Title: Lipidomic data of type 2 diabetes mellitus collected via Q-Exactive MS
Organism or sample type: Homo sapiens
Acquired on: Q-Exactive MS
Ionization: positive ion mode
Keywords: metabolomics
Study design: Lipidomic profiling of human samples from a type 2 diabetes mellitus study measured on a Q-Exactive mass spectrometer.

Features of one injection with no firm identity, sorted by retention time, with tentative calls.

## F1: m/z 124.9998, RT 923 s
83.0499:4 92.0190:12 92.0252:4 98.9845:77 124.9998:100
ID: Tentative composition C2H6O4P+. Possibly formed in the source. Confidence 0.50.
Peak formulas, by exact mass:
  m/z 98.9845 H4O4P+ loss of C2H2
  m/z 124.9998 C2H6O4P+ (precursor)

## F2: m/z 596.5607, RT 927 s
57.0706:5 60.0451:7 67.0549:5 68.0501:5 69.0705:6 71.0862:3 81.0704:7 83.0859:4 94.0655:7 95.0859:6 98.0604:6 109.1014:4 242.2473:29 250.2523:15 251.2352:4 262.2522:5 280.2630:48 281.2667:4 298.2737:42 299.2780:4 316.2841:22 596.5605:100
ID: Tentative composition C37H74NO4+.

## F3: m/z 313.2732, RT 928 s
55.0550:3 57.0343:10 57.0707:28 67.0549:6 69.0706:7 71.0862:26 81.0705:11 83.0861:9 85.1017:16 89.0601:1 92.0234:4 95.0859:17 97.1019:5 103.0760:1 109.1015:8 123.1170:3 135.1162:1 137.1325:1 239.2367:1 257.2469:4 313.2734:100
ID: Probably MG 16:0, C19H38O4, as [M+H-H2O]+. Confidence 0.84.
Peak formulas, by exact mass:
  m/z 55.0550 C4H7+
  m/z 57.0343 C3H5O+
  m/z 57.0707 C4H9+
  m/z 67.0549 C5H7+
  m/z 69.0706 C5H9+
  m/z 71.0862 C5H11+
  m/z 81.0705 C6H9+
  m/z 83.0861 C6H11+
  m/z 85.1017 C6H13+
  m/z 95.0859 C7H11+
  m/z 97.1019 C7H13+
  m/z 109.1015 C8H13+
  m/z 123.1170 C9H15+
  m/z 137.1325 C10H17+
  m/z 313.2734 C19H37O3+ (precursor)

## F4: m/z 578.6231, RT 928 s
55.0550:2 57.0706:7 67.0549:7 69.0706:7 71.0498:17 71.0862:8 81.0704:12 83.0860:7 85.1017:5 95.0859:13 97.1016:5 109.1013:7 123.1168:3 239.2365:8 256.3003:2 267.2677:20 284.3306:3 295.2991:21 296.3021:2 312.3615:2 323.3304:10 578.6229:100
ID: By mass alone: 123.1168 C9H15+, 109.1013 C8H13+, 97.1016 C7H13+, 95.0859 C7H11+, 85.1017 C6H13+, 83.0860 C6H11+, 81.0704 C6H9+, 71.0862 C5H11+, 71.0498 C4H7O+, 69.0706 C5H9+, 67.0549 C5H7+. Formula: undetermined. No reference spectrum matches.

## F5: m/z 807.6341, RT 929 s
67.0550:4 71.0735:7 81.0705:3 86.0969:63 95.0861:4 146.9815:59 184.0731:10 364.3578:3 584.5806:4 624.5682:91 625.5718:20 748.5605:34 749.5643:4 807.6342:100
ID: Composition C45H89N2NaO6P+; not identified further.

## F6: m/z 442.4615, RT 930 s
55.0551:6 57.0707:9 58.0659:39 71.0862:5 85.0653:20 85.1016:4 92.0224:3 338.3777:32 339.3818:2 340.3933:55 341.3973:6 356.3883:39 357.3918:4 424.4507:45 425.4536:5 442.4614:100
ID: Composition C28H60NO2+; not identified further.

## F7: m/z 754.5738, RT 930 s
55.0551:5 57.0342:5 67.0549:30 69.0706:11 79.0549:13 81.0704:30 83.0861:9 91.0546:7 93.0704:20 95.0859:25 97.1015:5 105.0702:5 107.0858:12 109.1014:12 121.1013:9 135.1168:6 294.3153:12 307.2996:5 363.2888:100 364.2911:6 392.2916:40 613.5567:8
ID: Composition C43H81NO7P+; not identified further. Class: Glycerophospholipids. Confidence 0.99.
Peak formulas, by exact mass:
  m/z 55.0551 C4H7+
  m/z 57.0342 C3H5O+
  m/z 67.0549 C5H7+
  m/z 69.0706 C5H9+
  m/z 79.0549 C6H7+
  m/z 81.0704 C6H9+
  m/z 83.0861 C6H11+
  m/z 91.0546 C7H7+
  m/z 93.0704 C7H9+
  m/z 95.0859 C7H11+
  m/z 97.1015 C7H13+
  m/z 105.0702 C8H9+
  m/z 107.0858 C8H11+
  m/z 109.1014 C8H13+
  m/z 121.1013 C9H13+
  m/z 135.1168 C10H15+
  m/z 294.3153 C20H40N+
  m/z 307.2996 C21H39O+
  m/z 613.5567 C41H73O3+

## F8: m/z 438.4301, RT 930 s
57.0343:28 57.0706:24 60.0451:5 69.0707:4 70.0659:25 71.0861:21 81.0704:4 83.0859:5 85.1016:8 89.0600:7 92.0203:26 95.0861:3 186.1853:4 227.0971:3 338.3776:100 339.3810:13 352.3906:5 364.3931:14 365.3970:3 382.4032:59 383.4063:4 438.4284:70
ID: By mass alone: 89.0600 C4H9O2+, 85.1016 C6H13+, 83.0859 C6H11+, 71.0861 C5H11+, 70.0659 C4H8N+. Commonly read as 70.0659 (proline immonium), though other structures fit. Formula: undetermined. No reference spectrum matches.

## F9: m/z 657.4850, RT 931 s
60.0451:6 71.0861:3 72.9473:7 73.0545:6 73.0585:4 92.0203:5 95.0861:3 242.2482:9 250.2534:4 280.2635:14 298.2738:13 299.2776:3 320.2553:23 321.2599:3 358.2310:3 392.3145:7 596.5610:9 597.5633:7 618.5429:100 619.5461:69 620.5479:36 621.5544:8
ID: Tentative composition C39H70KO5+. Another ion of the same compound would help confirm this.

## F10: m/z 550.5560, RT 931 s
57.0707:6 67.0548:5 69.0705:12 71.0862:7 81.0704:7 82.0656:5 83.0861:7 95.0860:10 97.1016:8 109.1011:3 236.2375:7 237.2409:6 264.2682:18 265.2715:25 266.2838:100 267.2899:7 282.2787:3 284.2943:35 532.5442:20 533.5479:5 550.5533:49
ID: Composition C36H72NO2+; not identified further.

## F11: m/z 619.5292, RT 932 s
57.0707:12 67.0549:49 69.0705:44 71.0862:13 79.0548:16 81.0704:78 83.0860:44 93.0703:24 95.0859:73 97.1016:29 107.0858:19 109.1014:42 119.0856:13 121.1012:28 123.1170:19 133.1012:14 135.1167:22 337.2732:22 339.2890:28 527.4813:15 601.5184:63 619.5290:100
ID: Ion C39H71O5+, likely [M+H]+ of C39H70O5; structure open. Confidence 0.82.
Peak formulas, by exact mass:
  m/z 57.0707 C4H9+
  m/z 67.0549 C5H7+
  m/z 69.0705 C5H9+
  m/z 71.0862 C5H11+
  m/z 79.0548 C6H7+
  m/z 81.0704 C6H9+
  m/z 83.0860 C6H11+
  m/z 93.0703 C7H9+
  m/z 95.0859 C7H11+
  m/z 97.1016 C7H13+
  m/z 107.0858 C8H11+
  m/z 109.1014 C8H13+
  m/z 119.0856 C9H11+
  m/z 121.1012 C9H13+
  m/z 123.1170 C9H15+
  m/z 133.1012 C10H13+
  m/z 135.1167 C10H15+
  m/z 619.5290 C39H71O5+ (precursor)

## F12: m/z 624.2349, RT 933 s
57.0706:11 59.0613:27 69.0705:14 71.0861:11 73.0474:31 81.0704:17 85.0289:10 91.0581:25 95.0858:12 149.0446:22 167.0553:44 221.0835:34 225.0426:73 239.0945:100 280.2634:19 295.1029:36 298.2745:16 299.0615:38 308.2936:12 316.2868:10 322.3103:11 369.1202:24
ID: Reads as siloxane background ion. Confidence 0.95.

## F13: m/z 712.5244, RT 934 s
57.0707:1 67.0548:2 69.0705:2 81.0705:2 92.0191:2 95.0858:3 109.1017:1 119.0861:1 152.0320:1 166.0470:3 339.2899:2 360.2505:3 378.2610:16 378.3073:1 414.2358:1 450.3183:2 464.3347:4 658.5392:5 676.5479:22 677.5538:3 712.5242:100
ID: By mass alone: 95.0858 C7H11+, 81.0705 C6H9+, 69.0705 C5H9+, 67.0548 C5H7+. Formula: undetermined. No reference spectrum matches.

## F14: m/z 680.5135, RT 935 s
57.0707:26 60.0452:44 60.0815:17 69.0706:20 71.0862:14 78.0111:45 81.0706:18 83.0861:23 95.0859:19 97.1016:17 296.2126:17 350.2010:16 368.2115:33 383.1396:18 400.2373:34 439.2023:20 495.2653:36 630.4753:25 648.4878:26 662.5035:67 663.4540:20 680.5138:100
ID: By mass alone: 97.1016 C7H13+, 95.0859 C7H11+, 83.0861 C6H11+, 81.0706 C6H9+, 71.0862 C5H11+, 69.0706 C5H9+. Formula: undetermined. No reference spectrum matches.

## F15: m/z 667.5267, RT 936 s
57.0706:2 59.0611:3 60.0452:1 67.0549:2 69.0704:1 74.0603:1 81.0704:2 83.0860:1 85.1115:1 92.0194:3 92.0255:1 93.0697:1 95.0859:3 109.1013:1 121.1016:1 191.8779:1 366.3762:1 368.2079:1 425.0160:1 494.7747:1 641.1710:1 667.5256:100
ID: Composition C41H72NaO5+; not identified further. Another ion of the same compound would help confirm this.

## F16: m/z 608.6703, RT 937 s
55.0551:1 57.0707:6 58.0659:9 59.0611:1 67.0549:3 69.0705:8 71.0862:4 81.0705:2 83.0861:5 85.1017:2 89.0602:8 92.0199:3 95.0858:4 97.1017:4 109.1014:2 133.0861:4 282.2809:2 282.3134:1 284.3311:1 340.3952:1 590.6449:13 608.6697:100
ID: Composition C41H86NO+; not identified further. This scan alone may not settle the call. Confidence 0.91.
Peak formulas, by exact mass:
  m/z 55.0551 C4H7+
  m/z 57.0707 C4H9+
  m/z 58.0659 C3H8N+
  m/z 67.0549 C5H7+
  m/z 69.0705 C5H9+
  m/z 71.0862 C5H11+
  m/z 81.0705 C6H9+
  m/z 83.0861 C6H11+
  m/z 85.1017 C6H13+
  m/z 95.0858 C7H11+
  m/z 97.1017 C7H13+
  m/z 109.1014 C8H13+
  m/z 284.3311 C19H42N+
  m/z 340.3952 C23H50N+
  m/z 608.6697 C41H86NO+ (precursor)

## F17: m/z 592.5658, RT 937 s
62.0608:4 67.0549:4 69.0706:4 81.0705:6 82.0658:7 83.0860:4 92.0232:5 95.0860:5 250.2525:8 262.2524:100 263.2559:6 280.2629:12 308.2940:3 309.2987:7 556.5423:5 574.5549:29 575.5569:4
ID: Composition C38H74NO3+; not identified further.

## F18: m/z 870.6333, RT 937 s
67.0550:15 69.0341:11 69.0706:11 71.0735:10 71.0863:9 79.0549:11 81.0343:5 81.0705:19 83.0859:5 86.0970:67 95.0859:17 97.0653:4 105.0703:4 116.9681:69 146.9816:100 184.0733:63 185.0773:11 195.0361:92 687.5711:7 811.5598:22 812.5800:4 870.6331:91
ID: Probably PC O-42:6, C50H90NO7P, as [M+Na]+. Another ion of the same compound would help confirm this. Confidence 0.82.
Peak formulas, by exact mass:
  m/z 67.0550 C5H7+
  m/z 69.0341 C4H5O+
  m/z 69.0706 C5H9+
  m/z 71.0863 C5H11+
  m/z 79.0549 C6H7+
  m/z 81.0343 C5H5O+
  m/z 81.0705 C6H9+
  m/z 83.0859 C6H11+
  m/z 86.0970 C5H12N+
  m/z 95.0859 C7H11+
  m/z 97.0653 C6H9O+
  m/z 105.0703 C8H9+
  m/z 146.9816 C2H5NaO4P+
  m/z 870.6331 C50H90NNaO7P+ (precursor)

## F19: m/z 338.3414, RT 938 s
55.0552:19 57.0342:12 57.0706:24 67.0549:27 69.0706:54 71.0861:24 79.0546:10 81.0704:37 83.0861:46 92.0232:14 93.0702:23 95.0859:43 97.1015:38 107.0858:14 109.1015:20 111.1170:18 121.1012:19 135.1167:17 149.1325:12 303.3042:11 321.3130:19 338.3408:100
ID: Ion C22H44NO+, likely [M+H]+ of C22H43NO; structure open. Class: Fatty Acyls. Confidence 0.92.
Peak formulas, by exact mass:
  m/z 55.0552 C4H7+
  m/z 57.0342 C3H5O+
  m/z 57.0706 C4H9+
  m/z 67.0549 C5H7+
  m/z 69.0706 C5H9+
  m/z 71.0861 C5H11+
  m/z 79.0546 C6H7+
  m/z 81.0704 C6H9+
  m/z 83.0861 C6H11+
  m/z 93.0702 C7H9+
  m/z 95.0859 C7H11+
  m/z 97.1015 C7H13+
  m/z 107.0858 C8H11+
  m/z 109.1015 C8H13+
  m/z 111.1170 C8H15+
  m/z 121.1012 C9H13+
  m/z 135.1167 C10H15+
  m/z 149.1325 C11H17+
  m/z 338.3408 C22H44NO+ (precursor)

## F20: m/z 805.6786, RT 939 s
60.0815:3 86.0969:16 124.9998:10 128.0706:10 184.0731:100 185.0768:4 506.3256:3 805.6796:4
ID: Tentative composition C45H94N2O7P+. Confidence 0.74.
Peak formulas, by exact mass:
  m/z 86.0969 C5H12N+
  m/z 124.9998 C2H6O4P+
  m/z 128.0706 C6H10NO2+
  m/z 184.0731 C5H15NO4P+
  m/z 805.6796 C45H94N2O7P+ (precursor)

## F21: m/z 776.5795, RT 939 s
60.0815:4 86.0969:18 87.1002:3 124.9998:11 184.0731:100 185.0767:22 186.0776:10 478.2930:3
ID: Ion C42H83NO9P+, likely [M+H]+ of C42H82NO9P; structure open. Class: Glycerophospholipids. Confidence 0.84.
Peak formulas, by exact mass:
  m/z 86.0969 C5H12N+
  m/z 124.9998 C2H6O4P+
  m/z 184.0731 C5H15NO4P+

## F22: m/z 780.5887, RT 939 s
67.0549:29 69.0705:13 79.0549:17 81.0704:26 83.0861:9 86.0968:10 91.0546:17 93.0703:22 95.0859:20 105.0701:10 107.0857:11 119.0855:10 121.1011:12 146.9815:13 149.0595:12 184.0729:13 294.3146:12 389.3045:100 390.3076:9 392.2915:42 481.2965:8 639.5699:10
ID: Composition C45H83NO7P+; not identified further. Class: Glycerophospholipids. Confidence 1.00.
Peak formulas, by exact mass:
  m/z 67.0549 C5H7+
  m/z 69.0705 C5H9+
  m/z 79.0549 C6H7+
  m/z 81.0704 C6H9+
  m/z 83.0861 C6H11+
  m/z 86.0968 C5H12N+
  m/z 91.0546 C7H7+
  m/z 93.0703 C7H9+
  m/z 95.0859 C7H11+
  m/z 105.0701 C8H9+
  m/z 107.0857 C8H11+
  m/z 119.0855 C9H11+
  m/z 121.1011 C9H13+
  m/z 149.0595 C9H9O2+
  m/z 184.0729 C5H15NO4P+
